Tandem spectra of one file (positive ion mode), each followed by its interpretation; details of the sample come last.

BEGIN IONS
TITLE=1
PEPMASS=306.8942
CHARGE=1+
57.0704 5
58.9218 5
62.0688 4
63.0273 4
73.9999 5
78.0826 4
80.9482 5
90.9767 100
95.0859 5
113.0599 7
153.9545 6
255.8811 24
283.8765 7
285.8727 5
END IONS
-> Likely inorganic or metal-containing ion. Confidence 0.80. RT 215 s.

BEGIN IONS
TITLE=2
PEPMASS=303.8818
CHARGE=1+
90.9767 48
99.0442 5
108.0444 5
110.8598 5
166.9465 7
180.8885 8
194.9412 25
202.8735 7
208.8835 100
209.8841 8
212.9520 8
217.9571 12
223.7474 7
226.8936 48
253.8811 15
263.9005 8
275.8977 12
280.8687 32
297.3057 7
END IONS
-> Likely inorganic or metal-containing ion. Confidence 0.80. RT 218 s.

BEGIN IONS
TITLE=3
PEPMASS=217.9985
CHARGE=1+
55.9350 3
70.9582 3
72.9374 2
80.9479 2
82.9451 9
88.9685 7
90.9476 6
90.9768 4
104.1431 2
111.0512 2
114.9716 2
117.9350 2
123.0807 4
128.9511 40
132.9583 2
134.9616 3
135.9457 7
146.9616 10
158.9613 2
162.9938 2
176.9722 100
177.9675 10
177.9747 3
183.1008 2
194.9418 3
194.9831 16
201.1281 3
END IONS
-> Likely inorganic or metal-containing ion. Confidence 0.80. RT 220 s.

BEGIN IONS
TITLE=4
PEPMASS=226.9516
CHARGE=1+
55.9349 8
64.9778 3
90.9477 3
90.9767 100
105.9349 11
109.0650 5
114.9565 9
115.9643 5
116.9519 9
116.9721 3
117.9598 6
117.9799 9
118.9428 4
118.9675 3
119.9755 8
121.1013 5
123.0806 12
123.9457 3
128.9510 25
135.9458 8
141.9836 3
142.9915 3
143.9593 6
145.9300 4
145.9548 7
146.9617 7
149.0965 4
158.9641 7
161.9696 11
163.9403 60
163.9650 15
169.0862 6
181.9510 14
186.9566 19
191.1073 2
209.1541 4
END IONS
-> Likely inorganic or metal-containing ion. Confidence 0.80. RT 221 s.

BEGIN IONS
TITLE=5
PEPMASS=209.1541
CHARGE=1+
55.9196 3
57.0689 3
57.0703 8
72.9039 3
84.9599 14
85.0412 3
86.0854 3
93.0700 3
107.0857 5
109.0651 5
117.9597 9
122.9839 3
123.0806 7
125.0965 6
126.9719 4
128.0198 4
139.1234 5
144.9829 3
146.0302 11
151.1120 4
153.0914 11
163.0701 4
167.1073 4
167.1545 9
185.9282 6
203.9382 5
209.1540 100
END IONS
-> Best ion formula, uncertain: C13H21O2+. RT 222 s.

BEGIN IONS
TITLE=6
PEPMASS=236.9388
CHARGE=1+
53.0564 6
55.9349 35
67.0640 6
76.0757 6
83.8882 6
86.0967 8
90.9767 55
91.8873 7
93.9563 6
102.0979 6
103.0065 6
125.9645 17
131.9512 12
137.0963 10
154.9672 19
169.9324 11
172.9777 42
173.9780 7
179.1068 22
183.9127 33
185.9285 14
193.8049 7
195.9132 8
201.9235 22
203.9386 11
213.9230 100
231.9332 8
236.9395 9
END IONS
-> Likely inorganic or metal-containing ion. Confidence 0.80. RT 224 s.

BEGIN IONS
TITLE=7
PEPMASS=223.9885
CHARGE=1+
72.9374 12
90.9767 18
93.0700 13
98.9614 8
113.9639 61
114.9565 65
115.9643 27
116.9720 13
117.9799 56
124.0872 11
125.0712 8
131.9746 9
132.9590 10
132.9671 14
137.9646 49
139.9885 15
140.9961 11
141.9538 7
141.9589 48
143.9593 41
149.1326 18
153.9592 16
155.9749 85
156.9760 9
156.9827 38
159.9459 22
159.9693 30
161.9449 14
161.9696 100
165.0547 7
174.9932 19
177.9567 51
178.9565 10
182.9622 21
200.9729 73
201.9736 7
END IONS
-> Likely inorganic or metal-containing ion. Confidence 0.80. RT 224 s.

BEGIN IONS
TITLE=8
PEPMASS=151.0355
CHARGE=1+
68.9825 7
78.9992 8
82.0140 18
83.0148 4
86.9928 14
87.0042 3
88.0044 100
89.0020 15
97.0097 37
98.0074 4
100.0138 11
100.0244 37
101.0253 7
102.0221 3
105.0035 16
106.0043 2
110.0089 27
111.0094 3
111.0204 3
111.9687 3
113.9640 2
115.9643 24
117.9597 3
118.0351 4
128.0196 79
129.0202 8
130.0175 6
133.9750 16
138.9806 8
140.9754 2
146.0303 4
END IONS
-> Likely magnesium adduct ion: MgC5H7N2O2+. A better scan would help confirm this. Confidence 0.77. RT 226 s.

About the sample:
Acquired on: Q Exactive
Study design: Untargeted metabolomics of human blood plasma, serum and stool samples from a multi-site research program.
Run type: blank
Project: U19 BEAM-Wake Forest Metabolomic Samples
